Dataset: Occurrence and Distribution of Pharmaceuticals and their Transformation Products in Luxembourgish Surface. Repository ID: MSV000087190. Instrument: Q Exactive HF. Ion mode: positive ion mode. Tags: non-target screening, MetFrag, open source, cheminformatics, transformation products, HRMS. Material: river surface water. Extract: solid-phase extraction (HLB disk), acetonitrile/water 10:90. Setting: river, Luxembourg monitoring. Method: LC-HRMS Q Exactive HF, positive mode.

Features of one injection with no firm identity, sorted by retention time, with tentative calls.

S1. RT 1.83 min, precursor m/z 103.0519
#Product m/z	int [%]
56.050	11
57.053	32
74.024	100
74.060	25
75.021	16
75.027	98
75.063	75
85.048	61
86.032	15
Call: Precursor loses C2H4 to 75.021. By mass alone: 74.024 C2H4NO2+, 56.050 C3H6N+.

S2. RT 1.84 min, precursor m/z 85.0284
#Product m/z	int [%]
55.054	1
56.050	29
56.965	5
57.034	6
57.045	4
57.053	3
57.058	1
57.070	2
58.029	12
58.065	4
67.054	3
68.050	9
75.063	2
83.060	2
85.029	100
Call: Tentative composition C4H5O2+. A better scan would help confirm this.

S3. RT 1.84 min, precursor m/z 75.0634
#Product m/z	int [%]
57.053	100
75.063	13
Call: The ion is C3H8NO+. What was isolated is the M+1 isotope of that ion.

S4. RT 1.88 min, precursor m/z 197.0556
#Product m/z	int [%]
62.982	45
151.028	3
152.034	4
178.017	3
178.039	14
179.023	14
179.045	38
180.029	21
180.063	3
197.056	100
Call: Precursor loses NH3 to 180.029, H2O to 179.045.

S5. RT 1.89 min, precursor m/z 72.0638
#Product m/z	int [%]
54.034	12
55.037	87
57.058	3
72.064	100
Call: The ion is C3H7N2+. What was isolated is the M+1 isotope of that ion.

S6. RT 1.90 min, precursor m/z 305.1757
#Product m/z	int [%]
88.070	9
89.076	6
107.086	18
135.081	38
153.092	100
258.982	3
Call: The ion at 153.092 would be the monomer if this is a proton-bound dimer. Candidate ion formulas, none certain: C18H25O4+ (score 0.58, explains 62%). Top candidate: [M+H]+ of C18H24O4. If C18H25O4+: main product ions: 153.092 C9H13O2+, 135.081 C9H11O+, 107.086 C8H11+.

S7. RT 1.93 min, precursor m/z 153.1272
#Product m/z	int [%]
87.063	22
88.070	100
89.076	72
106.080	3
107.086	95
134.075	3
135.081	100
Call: Tentative composition C10H17O+. Another ion of the same compound would help confirm this. Much of the strong signal is not assigned to this ion.

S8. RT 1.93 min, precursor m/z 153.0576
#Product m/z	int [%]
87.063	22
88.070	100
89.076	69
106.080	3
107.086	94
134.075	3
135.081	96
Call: No confident match or formula.

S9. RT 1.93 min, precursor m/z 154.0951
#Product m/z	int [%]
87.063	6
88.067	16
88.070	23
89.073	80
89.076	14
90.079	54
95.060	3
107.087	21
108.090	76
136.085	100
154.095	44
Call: Precursor loses H2O to 136.085, CH2O2 to 108.090, CH2O2 + H2O to 90.079.

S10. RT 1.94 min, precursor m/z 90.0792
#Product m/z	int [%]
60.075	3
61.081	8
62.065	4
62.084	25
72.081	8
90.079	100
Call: Precursor loses CO to 62.084.

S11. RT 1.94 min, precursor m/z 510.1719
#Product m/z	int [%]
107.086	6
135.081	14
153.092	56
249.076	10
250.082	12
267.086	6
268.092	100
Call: By mass alone: 153.092 C9H13O2+, 135.081 C9H11O+.

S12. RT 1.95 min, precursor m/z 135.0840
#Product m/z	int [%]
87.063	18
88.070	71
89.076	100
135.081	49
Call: Tentative composition C6H15OS+.

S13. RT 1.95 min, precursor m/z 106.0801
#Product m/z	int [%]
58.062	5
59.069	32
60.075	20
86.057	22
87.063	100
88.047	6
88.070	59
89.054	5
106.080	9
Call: Precursor loses H2O to 88.070, CH2O2 to 60.075.

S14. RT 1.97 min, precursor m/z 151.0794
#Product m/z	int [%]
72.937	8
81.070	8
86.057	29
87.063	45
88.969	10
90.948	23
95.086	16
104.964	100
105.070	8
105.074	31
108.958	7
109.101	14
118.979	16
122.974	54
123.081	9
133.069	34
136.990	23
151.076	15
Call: Tentative composition C5H12NO4+. What was isolated is the M+1 isotope of that ion.

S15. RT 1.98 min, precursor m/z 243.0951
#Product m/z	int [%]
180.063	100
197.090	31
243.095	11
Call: Tentatively N(6)-trifluoroacetyl-lysine, NC(CCCCNC(=O)C(F)(F)F)C(=O)O (C8H13F3N2O3, [M+H]+).
Peak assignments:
180.063: C7H9F3NO+ loss of CH5NO2
197.090: C7H12F3N2O+ loss of CH2O2
243.095: C8H14F3N2O3+ precursor
Structure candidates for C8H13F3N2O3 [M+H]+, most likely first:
N(6)-trifluoroacetyl-lysine, NC(CCCCNC(=O)C(F)(F)F)C(=O)O (0.64)
other (0.36)

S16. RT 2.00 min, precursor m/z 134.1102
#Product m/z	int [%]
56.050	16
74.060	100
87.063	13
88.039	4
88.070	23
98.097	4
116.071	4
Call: No annotation.

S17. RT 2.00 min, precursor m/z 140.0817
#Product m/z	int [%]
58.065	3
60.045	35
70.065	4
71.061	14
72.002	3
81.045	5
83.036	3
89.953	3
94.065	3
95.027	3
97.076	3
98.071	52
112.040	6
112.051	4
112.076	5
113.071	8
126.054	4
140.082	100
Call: Likely formula C6H9N3O ([M+H]+, ion C6H10N3O+).
Peak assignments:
58.065: C3H8N+ loss of C3H2N2O
60.045: C2H6NO+ loss of C4H4N2
70.065: C4H8N+ loss of C2H2N2O
71.061: C3H7N2+ loss of C3H3NO
81.045: C4H5N2+ loss of C2H5NO
97.076: C5H9N2+ loss of HNCO
98.071: C4H8N3+ loss of C2H2O
112.051: C4H6N3O+ loss of C2H4
113.071: C5H9N2O+ loss of HCN
140.082: C6H10N3O+ precursor

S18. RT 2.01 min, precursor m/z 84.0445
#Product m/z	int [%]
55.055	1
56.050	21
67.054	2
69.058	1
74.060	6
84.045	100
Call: Likely formula C4H5NO ([M+H]+, ion C4H6NO+).
Peak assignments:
56.050: C3H6N+ loss of CO
84.045: C4H6NO+ precursor

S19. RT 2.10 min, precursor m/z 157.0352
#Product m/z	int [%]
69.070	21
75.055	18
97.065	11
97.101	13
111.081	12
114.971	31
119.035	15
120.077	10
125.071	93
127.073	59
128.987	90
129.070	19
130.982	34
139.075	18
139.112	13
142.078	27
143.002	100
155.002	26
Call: Tentative composition C4H13O2S2+. Another ion of the same compound would help confirm this.

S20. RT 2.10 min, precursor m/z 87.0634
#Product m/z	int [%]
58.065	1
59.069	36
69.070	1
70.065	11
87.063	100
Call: The ion is C4H8NO+. What was isolated is the M+1 isotope of that ion.

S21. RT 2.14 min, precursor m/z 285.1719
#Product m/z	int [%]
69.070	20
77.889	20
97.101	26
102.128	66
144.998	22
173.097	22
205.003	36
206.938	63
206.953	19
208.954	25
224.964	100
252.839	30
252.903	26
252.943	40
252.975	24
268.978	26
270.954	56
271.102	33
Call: By mass alone: 102.128 C6H16N+, 97.101 C7H13+, 69.070 C5H9+.

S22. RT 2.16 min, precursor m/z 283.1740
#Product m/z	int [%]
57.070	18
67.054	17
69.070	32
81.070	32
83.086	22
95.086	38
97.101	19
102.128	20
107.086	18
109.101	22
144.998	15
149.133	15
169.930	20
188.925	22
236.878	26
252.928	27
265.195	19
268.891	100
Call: By mass alone: 149.133 C11H17+, 109.101 C8H13+, 107.086 C8H11+, 102.128 C6H16N+, 97.101 C7H13+, 95.086 C7H11+, 83.086 C6H11+, 81.070 C6H9+, 69.070 C5H9+, 67.054 C5H7+, 57.070 C4H9+.

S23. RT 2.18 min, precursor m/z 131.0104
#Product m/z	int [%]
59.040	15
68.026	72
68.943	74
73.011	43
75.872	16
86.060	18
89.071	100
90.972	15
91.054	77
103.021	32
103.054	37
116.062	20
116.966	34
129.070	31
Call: Unassigned.

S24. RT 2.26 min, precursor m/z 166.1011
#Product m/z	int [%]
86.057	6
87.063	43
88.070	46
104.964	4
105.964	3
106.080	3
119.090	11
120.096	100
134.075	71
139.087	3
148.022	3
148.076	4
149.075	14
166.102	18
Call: Precursor loses NH3 to 149.075, CH4O to 134.075, CH2O2 to 120.096.

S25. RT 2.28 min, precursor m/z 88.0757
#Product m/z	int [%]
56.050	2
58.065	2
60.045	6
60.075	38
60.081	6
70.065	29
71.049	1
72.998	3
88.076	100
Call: Precursor loses H2O to 70.065, CO to 60.081, C2H4 to 60.045. By mass alone: 70.065 C4H8N+, 60.081 C3H10N+, 60.045 C2H6NO+, 58.065 C3H8N+, 56.050 C3H6N+.
